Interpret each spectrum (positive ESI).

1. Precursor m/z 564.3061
- vs [> 50 %]: 146.9820 [C2H5NaO4P+]
- s [20–50 %]: 86.0966 [C5H12N+],505.2321 [C25H39NaO7P+]
- m [5–20 %]: 79.0545 [C6H7+],91.0547 [C7H7+],95.0856 [C7H11+],104.1071 [C5H14NO+],359.2579 [C23H35O3+],381.2420,564.3045 [C28H48NNaO7P+ (precursor)]
- w [≤ 5 %]: 67.0548,70.0657,81.0702 [C6H9+],93.0698 [C7H9+],119.0857,133.1016 [C10H13+]
Likely the lipid LPC 20:5 (C28H48NO7P, [M+Na]+). Eluted at 336 s.

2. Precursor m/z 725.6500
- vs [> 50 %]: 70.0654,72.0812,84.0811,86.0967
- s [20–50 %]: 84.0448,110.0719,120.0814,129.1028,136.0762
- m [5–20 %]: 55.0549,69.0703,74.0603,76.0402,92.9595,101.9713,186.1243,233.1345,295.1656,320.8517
Small ions: 136.0762 C8H10NO+, 120.0814 C8H10N+, 86.0967 C5H12N+, 84.0811 C5H10N+, 84.0448 C4H6NO+, 74.0603 C3H8NO+, 72.0812 C4H10N+, 70.0654 C4H8N+, 69.0703 C5H9+, 55.0549 C4H7+. Possible markers: 136.0762 (tyrosine immonium), 120.0814 (phenylalanine immonium), 86.0967 (leucine or isoleucine immonium). Eluted at 338 s.

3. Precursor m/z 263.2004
- vs [> 50 %]: 93.0701 [C7H9+],119.0859 [C9H11+],133.1012 [C10H13+],263.2012 [C17H27O2+ (precursor)]
- s [20–50 %]: 55.0548 [C4H7+],79.0546 [C6H7+],81.0702 [C6H9+],91.0543 [C7H7+],105.0701 [C8H9+],107.0855 [C8H11+],121.1014 [C9H13+],135.1169 [C10H15+],147.1174 [C11H15+],161.0966 [C11H13O+],175.1123 [C12H15O+],179.1071 [C11H15O2+],203.1801 [C15H23+],245.1906 [C17H25O+]
- m [5–20 %]: 67.0547 [C5H7+],131.0858 [C10H11+],149.1328 [C11H17+],161.1325 [C12H17+]
Tentatively the lipid FA 17:3;O (C17H28O3, [M+H-H2O]+). Eluted at 339 s.

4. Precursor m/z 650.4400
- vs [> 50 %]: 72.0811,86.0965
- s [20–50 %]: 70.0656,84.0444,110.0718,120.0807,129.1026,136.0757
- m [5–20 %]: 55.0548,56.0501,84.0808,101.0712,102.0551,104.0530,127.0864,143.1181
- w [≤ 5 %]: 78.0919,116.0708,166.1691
Small ions: 143.1181 C7H15N2O+, 120.0807 C8H10N+, 102.0551 C4H8NO2+, 101.0712 C4H9N2O+, 86.0965 C5H12N+, 84.0808 C5H10N+, 84.0444 C4H6NO+, 72.0811 C4H10N+, 70.0656 C4H8N+, 56.0501 C3H6N+, 55.0548 C4H7+. Possible markers: 120.0807 (phenylalanine immonium), 86.0965 (leucine or isoleucine immonium), 84.0444 (glutamate or glutamine fragment). Tentative formulas, best first: C35H60N3O8+, score 0.11. Eluted at 342 s.

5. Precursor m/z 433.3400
- vs [> 50 %]: 84.0810 [C5H10N+],433.3420 [C26H45N2O3+ (precursor)]
- s [20–50 %]: 129.1023,130.0865 [C6H12NO2+],147.1131 [C6H15N2O2+]
- m [5–20 %]: 133.1016 [C10H13+]
- w [≤ 5 %]: 67.0547,69.0703,92.0473,104.1074,128.0708 [C6H10NO2+],154.9340,203.1801,269.2261,389.2056
Likely the lipid FA 20:4 amide of lysine (C26H44N2O3, [M+H]+). Eluted at 345 s.

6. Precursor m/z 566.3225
- vs [> 50 %]: 146.9820 [C2H5NaO4P+]
- s [20–50 %]: 86.0966 [C5H12N+],104.1071 [C5H14NO+],507.2489 [C25H41NaO7P+]
- m [5–20 %]: 81.0701 [C6H9+],93.0700 [C7H9+],184.0734,383.2569,566.3207 [C28H50NNaO7P+ (precursor)]
- w [≤ 5 %]: 67.0547 [C5H7+],79.0545 [C6H7+],91.0545 [C7H7+],105.0697,119.0862,558.4513
Likely formula C28H50NO7P ([M+Na]+, ion C28H50NNaO7P+). Likely class: Glycerophospholipids. Eluted at 346 s.

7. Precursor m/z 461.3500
- vs [> 50 %]: 461.3490 [C26H45N4O3+ (precursor)]
- s [20–50 %]: 70.0655 [C4H8N+],158.0927 [C6H12N3O2+],175.1196 [C6H15N4O2+]
- m [5–20 %]: 60.0560,67.0545 [C5H7+],79.0544 [C6H7+],81.0702 [C6H9+],91.0544 [C7H7+],95.0858 [C7H11+],112.0870 [C5H10N3+],114.1026 [C5H12N3+],115.0867 [C5H11N2O+],116.0706 [C5H10NO2+],119.0857 [C9H11+],133.1012 [C10H13+],402.3010 [C25H40NO3+]
- w [≤ 5 %]: 72.0811 [C4H10N+],93.0699 [C7H9+],105.0699 [C8H9+],121.1012 [C9H13+],126.0221
Likely the lipid FA 20:4 amide of arginine (C26H44N4O3, [M+H]+). Eluted at 348 s.

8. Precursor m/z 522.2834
- vs [> 50 %]: 184.0736 [C5H15NO4P+]
- s [20–50 %]: 185.0771
- m [5–20 %]: 86.0966 [C5H12N+],104.1070 [C5H14NO+],125.0000 [C2H6O4P+],186.0780,337.2740 [C21H37O3+]
- w [≤ 5 %]: 60.0813 [C3H10N+],67.0547,81.0701 [C6H9+],95.0856
Likely the lipid LPS 18:2 (C24H44NO9P, [M+H]+). A better scan would help confirm this. Eluted at 349 s.

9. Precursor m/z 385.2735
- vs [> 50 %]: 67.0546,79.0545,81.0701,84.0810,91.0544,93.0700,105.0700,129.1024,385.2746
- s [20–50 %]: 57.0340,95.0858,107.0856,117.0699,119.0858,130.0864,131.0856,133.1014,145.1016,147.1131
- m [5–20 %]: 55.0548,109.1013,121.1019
Small ions: 147.1131 C6H15N2O2+, 145.1016 C11H13+, 133.1014 C10H13+, 131.0856 C10H11+, 130.0864 C6H12NO2+, 121.1019 C9H13+, 119.0858 C9H11+, 117.0699 C9H9+, 109.1013 C8H13+, 107.0856 C8H11+, 105.0700 C8H9+, 95.0858 C7H11+, 93.0700 C7H9+, 91.0544 C7H7+, 84.0810 C5H10N+, 81.0701 C6H9+, 79.0545 C6H7+, 67.0546 C5H7+, 57.0340 C3H5O+, 55.0548 C4H7+. Possible markers: 91.0544 (benzyl or tropylium), 84.0810 (lysine or pipecolate immonium). Eluted at 351 s.

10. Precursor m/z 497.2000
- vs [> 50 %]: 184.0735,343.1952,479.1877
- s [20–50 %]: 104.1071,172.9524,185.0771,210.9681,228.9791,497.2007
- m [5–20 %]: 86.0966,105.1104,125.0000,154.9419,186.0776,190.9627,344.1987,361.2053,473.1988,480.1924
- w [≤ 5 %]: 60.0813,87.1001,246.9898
Small ions: 104.1071 C5H14NO+, 86.0966 C5H12N+. Possible markers: 104.1071 (choline). Eluted at 352 s.

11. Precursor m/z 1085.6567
- vs [> 50 %]: 146.9820 [C2H5NaO4P+]
- s [20–50 %]: 86.0966 [C5H12N+],483.2492,507.2491,542.3224,566.3221
- m [5–20 %]: 81.0702 [C6H9+],95.0857 [C7H11+],104.1071 [C5H14NO+],184.0736,337.2746,383.2565
- w [≤ 5 %]: 67.0546,91.0543,198.0893,361.2732,567.3245
Tentatively the lipid LPC 19:3 (C27H50NO7P, [2M+Na]+). Another ion of the same compound would help confirm this. Eluted at 353 s.

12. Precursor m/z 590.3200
- vs [> 50 %]: 86.0966 [C5H12N+],146.9820 [C2H5NaO4P+]
- s [20–50 %]: 407.2567,531.2492 [C27H41NaO7P+]
- m [5–20 %]: 67.0546 [C5H7+],79.0546 [C6H7+],81.0700 [C6H9+],91.0545 [C7H7+],93.0700 [C7H9+],95.0857 [C7H11+],104.1071 [C5H14NO+],105.0705 [C8H9+],385.2741 [C25H37O3+],590.3212 [C30H50NNaO7P+ (precursor)]
- w [≤ 5 %]: 107.0856 [C8H11+],119.0856 [C9H11+],131.0857 [C10H11+],133.1014,532.2516
Tentatively the lipid LPC 22:6 (C30H50NO7P, [M+Na]+). Eluted at 356 s.

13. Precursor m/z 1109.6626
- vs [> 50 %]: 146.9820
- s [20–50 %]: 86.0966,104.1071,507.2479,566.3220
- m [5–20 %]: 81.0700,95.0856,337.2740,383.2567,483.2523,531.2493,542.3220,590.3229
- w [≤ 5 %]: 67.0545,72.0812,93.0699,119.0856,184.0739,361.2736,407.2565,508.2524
Small ions: 104.1071 C5H14NO+, 95.0856 C7H11+, 86.0966 C5H12N+, 81.0700 C6H9+. Possible markers: 104.1071 (choline). Eluted at 356 s.

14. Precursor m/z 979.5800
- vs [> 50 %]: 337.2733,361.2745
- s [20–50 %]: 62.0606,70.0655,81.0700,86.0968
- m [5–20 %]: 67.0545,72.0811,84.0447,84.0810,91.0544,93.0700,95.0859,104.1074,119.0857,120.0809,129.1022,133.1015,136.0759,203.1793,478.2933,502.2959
Small ions: 136.0759 C8H10NO+, 133.1015 C10H13+, 120.0809 C8H10N+, 119.0857 C9H11+, 104.1074 C5H14NO+, 95.0859 C7H11+, 93.0700 C7H9+, 91.0544 C7H7+, 86.0968 C5H12N+, 84.0810 C5H10N+, 84.0447 C4H6NO+, 81.0700 C6H9+, 72.0811 C4H10N+, 70.0655 C4H8N+, 67.0545 C5H7+, 62.0606 C2H8NO+. Possible markers: 86.0968 (leucine or isoleucine immonium), 70.0655 (proline immonium). Eluted at 357 s.

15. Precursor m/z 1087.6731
- vs [> 50 %]: 104.1071 [C5H14NO+],184.0736 [C5H15NO4P+]
- m [5–20 %]: 86.0966 [C5H12N+],146.9819,520.3413,568.3391
- w [≤ 5 %]: 60.0813,105.1103,125.0000 [C2H6O4P+],483.2494,508.2515,542.3195,544.3390
Tentative composition C56H101N2O14P2+. Eluted at 358 s.

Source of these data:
Organism or sample type: Mus musculus
Acquired on: Q Exactive
Study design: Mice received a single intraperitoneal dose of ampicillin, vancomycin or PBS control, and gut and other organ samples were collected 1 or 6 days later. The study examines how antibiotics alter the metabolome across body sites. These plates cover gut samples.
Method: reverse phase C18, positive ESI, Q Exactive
Extract: methanol-water (1:1)
Material: duodenum
Project: ABX 3D Mouse Plates 1-16
Repository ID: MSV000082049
